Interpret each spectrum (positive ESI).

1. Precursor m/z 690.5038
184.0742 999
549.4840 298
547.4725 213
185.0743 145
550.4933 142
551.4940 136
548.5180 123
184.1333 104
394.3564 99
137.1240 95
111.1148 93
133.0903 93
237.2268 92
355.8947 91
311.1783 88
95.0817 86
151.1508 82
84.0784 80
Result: Tentative composition C37H73NO8P+. Class: Glycerophospholipids. Estimated probability 0.83. RT 8.5 min.
Assigned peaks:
184.1333 = C10H18NO2+
547.4725 = C35H63O4+
549.4840 = C35H65O4+
550.4933 = C31H69NO4P+

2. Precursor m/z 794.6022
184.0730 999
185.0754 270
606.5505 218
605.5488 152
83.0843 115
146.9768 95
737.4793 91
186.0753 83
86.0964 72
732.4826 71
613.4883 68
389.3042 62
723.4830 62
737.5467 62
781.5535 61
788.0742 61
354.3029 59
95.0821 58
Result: Likely the lipid PC O-38:5 (C46H84NO7P, [M+H]+). Estimated probability 0.74. RT 8.9 min.
Assigned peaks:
83.0843 = C6H11+
86.0964 = C5H12N+
389.3042 = C25H41O3+
605.5488 = C39H73O4+
737.5467 = C43H78O7P+ (loss of C3H7N)

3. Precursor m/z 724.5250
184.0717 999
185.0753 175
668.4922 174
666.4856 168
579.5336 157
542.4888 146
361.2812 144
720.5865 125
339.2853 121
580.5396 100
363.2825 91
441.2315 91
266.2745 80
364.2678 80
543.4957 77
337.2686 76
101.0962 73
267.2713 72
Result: Tentative composition C41H75NO7P+. Class: Glycerophospholipids. Estimated probability 0.74. RT 8.9 min.
Assigned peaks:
101.0962 = C6H13O+
339.2853 = C21H39O3+
542.4888 = C36H64NO2+
579.5336 = C37H71O4+
666.4856 = C38H69NO6P+ (loss of C3H6O)

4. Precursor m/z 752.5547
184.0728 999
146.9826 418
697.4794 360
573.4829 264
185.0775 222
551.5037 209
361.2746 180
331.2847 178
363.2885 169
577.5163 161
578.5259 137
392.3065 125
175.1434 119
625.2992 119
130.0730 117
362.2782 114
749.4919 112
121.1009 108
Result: Tentative composition C43H79NO7P+. RT 8.9 min.
Assigned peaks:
121.1009 = C9H13+
146.9826 = C4H4O4P+
331.2847 = C19H39O4+
361.2746 = C23H37O3+
362.2782 = C19H41NO3P+
363.2885 = C23H39O3+
551.5037 = C35H67O4+
573.4829 = C37H65O4+
577.5163 = C37H69O4+

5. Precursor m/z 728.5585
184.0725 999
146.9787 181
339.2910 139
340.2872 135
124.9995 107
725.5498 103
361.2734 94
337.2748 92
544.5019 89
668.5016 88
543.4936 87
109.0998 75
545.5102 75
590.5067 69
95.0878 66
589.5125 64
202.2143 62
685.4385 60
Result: Likely formula C41H78NO7P ([M+H]+, ion C41H79NO7P+). Class: Glycerophospholipids. Estimated probability 0.74. RT 9.0 min.
Assigned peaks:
109.0998 = C8H13+
124.9995 = C2H6O4P+
202.2143 = C12H28NO+
361.2734 = C23H37O3+
668.5016 = C38H71NO6P+ (loss of C3H8O)

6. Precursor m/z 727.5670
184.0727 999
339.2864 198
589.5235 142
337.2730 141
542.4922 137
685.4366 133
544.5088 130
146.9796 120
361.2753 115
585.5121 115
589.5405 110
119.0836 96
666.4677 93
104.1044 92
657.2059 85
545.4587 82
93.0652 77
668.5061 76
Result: Tentative composition C39H81N2NaO6P+. The call may need more than this one scan. Estimated probability 0.57. RT 9.0 min.
Assigned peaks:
93.0652 = C2H9N2O2+

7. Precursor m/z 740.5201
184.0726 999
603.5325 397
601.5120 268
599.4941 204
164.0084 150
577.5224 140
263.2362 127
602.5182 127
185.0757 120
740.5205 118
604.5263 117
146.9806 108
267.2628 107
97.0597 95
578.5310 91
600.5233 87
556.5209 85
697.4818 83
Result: Tentative composition C41H75NO8P+. Class: Glycerophospholipids. Estimated probability 0.74. RT 9.5 min.
Assigned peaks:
263.2362 = C18H31O+
578.5310 = C40H68NO+
603.5325 = C39H71O4+
604.5263 = C38H70NO4+
697.4818 = C39H70O8P+ (loss of C2H5N)
740.5205 = C41H75NO8P+ (precursor)

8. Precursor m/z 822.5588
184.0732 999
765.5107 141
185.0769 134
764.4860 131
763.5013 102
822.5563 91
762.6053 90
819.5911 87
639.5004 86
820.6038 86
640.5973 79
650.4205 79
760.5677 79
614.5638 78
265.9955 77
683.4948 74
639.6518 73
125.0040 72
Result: Tentatively the lipid PC 38:6;O (C46H80NO9P, [M+H]+). This scan alone may not settle the call. Estimated probability 0.65. RT 9.5 min.
Assigned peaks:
764.4860 = C42H71NO9P+ (loss of C4H10)
822.5563 = C46H81NO9P+ (precursor)

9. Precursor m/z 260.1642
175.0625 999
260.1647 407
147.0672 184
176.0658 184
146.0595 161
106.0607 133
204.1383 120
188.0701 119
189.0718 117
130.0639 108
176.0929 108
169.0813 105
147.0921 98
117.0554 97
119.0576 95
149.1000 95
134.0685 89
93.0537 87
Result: [M+H]+ of C16H21NO2; a weak lead is 2-heptyl-3-hydroxy-4(1H)-Quinolone, CCCCCCCc1nc2ccccc2c(O)c1O or something close to it. Class: Quinolines and derivatives. Estimated probability 0.59. RT 9.9 min.
Possible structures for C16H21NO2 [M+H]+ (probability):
0.43 2-heptyl-3-hydroxy-4(1H)-Quinolone, CCCCCCCc1nc2ccccc2c(O)c1O
0.57 something else
Assigned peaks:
130.0639 = C9H8N+
146.0595 = C9H8NO+
188.0701 = C11H10NO2+ (loss of C5H12)
204.1383 = C13H18NO+ (loss of C3H4O)
260.1647 = C16H22NO2+ (precursor)

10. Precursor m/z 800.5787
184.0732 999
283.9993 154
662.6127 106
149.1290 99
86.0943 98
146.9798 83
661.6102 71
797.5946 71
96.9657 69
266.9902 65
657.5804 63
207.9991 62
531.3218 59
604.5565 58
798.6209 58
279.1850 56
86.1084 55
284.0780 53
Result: Likely formula C44H82NO9P ([M+H]+, ion C44H83NO9P+). Class: Glycerophospholipids. Estimated probability 0.82. RT 9.9 min.
Assigned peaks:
207.9991 = C5H7NO6P+
657.5804 = C43H77O4+
661.6102 = C43H81O4+

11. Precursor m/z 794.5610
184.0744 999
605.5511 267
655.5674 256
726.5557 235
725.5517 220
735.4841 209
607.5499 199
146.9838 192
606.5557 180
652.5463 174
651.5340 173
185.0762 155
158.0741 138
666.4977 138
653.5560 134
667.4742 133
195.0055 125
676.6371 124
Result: Mass differences fit C3H9N to 735.4841. RT 10.1 min.

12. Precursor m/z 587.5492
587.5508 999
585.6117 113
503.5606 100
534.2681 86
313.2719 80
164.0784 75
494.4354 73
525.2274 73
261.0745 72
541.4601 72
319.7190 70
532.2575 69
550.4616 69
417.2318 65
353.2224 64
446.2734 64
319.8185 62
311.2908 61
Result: The ion is C36H72N2NaO2+. This ion alone may not settle the call. RT 10.3 min.

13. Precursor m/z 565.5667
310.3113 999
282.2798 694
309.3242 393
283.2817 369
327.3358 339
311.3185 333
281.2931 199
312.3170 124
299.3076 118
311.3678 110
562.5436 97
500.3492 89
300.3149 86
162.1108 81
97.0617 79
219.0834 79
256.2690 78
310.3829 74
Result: Tentative composition C36H73N2O2+. Estimated probability 0.55. RT 10.3 min.
Possible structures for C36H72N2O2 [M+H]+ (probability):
0.19 N-[2-(hexadecanoylamino)ethyl]octadecanamide, CCCCCCCCCCCCCCCCCC(=O)NCCNC(=O)CCCCCCCCCCCCCCC
0.11 N-[4-(hexadecanoylamino)butyl]hexadecanamide, CCCCCCCCCCCCCCCC(=O)NCCCCNC(=O)CCCCCCCCCCCCCCC
0.70 something else
Assigned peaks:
281.2931 = C18H37N2+
282.2798 = C18H36NO+
309.3242 = C20H41N2+
310.3113 = C20H40NO+
311.3678 = C22H47+
327.3358 = C20H43N2O+

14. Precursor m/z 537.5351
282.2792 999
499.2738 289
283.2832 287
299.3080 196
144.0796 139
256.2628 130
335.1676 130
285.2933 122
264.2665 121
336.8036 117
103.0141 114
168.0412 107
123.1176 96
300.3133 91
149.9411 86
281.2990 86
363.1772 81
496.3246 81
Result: Tentative composition C34H69N2O2+. RT 10.4 min.

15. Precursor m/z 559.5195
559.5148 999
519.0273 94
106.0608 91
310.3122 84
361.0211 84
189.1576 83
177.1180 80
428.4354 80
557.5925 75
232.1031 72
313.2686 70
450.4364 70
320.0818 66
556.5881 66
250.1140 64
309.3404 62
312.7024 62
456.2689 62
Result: The ion is C34H68N2NaO2+. This ion alone may not settle the call. RT 10.4 min.

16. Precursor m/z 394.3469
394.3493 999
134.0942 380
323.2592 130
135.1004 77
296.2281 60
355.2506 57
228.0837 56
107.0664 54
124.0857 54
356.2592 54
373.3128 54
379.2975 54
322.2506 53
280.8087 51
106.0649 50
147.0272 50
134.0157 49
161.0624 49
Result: The ion is C28H44N+. This scan alone may not settle the call. RT 10.6 min.

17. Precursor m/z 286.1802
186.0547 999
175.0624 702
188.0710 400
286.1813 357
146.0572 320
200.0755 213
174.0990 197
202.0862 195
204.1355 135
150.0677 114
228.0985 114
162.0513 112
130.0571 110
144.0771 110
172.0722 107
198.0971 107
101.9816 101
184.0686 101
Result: Likely formula C18H23NO2 ([M+H]+, ion C18H24NO2+). Estimated probability 0.81. RT 10.7 min.
Possible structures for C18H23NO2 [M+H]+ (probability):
0.29 1-hydroxy-2-(non-1-en-1-yl)quinolin-4-one, CCCCCCCC=Cc1cc(=O)c2ccccc2n1O
0.71 something else
Assigned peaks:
186.0547 = C11H8NO2+
188.0710 = C11H10NO2+ (loss of C7H14)
202.0862 = C12H12NO2+ (loss of C6H12)
286.1813 = C18H24NO2+ (precursor)

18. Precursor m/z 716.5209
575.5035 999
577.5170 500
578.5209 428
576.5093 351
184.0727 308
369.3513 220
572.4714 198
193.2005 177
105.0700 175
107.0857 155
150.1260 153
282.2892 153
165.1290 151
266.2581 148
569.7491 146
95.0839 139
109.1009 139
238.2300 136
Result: Tentative composition C39H75NO8P+. Class: Glycerophospholipids. Estimated probability 0.81. RT 10.8 min.
Assigned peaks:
95.0839 = C7H11+
105.0700 = C8H9+
107.0857 = C8H11+
109.1009 = C8H13+
150.1260 = C10H16N+
369.3513 = C27H45+
575.5035 = C37H67O4+
577.5170 = C37H69O4+

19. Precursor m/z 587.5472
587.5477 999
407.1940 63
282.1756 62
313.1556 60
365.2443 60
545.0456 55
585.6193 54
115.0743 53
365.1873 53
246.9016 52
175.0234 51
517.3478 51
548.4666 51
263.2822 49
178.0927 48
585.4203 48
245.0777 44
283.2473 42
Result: The ion is C36H72N2NaO2+. This ion alone may not settle the call. RT 10.9 min.

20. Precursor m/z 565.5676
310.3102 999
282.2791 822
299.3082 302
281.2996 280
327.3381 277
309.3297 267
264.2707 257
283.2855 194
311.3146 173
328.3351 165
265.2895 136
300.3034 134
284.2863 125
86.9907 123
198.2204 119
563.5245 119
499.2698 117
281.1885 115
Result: Tentative composition C36H73N2O2+. Estimated probability 0.57. RT 11.0 min.
Possible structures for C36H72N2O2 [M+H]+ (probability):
0.32 N-[2-(hexadecanoylamino)ethyl]octadecanamide, CCCCCCCCCCCCCCCCCC(=O)NCCNC(=O)CCCCCCCCCCCCCCC
0.06 N-[4-(hexadecanoylamino)butyl]hexadecanamide, CCCCCCCCCCCCCCCC(=O)NCCCCNC(=O)CCCCCCCCCCCCCCC
0.62 something else
Assigned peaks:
198.2204 = C13H28N+
265.2895 = C19H37+
282.2791 = C18H36NO+
310.3102 = C20H40NO+
327.3381 = C20H43N2O+

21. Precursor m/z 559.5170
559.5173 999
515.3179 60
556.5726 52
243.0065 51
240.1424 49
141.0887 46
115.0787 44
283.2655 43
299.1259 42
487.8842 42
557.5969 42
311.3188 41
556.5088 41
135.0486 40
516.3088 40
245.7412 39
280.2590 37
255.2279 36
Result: The ion is C34H68N2NaO2+. This ion alone may not settle the call. RT 11.0 min.

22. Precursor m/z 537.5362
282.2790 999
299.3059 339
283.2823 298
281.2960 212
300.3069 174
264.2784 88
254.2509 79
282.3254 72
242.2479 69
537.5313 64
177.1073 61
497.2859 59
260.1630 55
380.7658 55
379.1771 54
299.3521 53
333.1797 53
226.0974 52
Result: Tentative composition C34H69N2O2+. Estimated probability 0.56. RT 11.0 min.
Possible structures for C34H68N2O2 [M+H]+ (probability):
0.20 N-[2-(hexadecanoylamino)ethyl]hexadecanamide, CCCCCCCCCCCCCCCC(=O)NCCNC(=O)CCCCCCCCCCCCCCC
0.80 something else
Assigned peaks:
242.2479 = C15H32NO+
281.2960 = C18H37N2+
282.2790 = C18H36NO+
299.3059 = C18H39N2O+
537.5313 = C34H69N2O2+ (precursor)

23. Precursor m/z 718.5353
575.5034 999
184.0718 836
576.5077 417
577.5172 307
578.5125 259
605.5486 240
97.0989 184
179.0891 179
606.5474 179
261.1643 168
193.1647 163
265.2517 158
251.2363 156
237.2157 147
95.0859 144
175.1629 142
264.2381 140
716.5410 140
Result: Tentative composition C39H77NO8P+. Class: Glycerophospholipids. Estimated probability 0.81. RT 11.0 min.
Assigned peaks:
95.0859 = C7H11+
251.2363 = C17H31O+
261.1643 = C20H21+
265.2517 = C18H33O+
575.5034 = C37H67O4+
577.5172 = C37H69O4+
578.5125 = C36H68NO4+
606.5474 = C38H72NO4+

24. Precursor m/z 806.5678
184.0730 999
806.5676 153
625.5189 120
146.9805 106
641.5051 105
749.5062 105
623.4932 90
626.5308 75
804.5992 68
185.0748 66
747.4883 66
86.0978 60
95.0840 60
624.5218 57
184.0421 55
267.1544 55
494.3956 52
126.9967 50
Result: Likely formula C46H80NO8P ([M+H]+, ion C46H81NO8P+). Class: Glycerophospholipids. Estimated probability 0.81. RT 11.0 min.
Assigned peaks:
95.0840 = C7H11+
747.4883 = C43H72O8P+ (loss of C3H9N)
749.5062 = C43H74O8P+ (loss of C3H7N)
806.5676 = C46H81NO8P+ (precursor)

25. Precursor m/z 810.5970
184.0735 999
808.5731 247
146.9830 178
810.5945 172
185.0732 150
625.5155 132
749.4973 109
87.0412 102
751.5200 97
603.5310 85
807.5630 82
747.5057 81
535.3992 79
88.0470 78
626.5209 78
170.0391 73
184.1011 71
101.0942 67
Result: Likely the lipid PC 38:4 (C46H84NO8P, [M+H]+). Estimated probability 0.78. RT 11.2 min.
Assigned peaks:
146.9830 = C4H4O4P+
603.5310 = C39H71O4+
626.5209 = C37H73NO4P+
751.5200 = C43H76O8P+ (loss of C3H9N)
810.5945 = C46H85NO8P+ (precursor)

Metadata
MS platform: maXis
Run type: blank
Study: 3D WinCF Tubes
Tags: cystic fibrosis
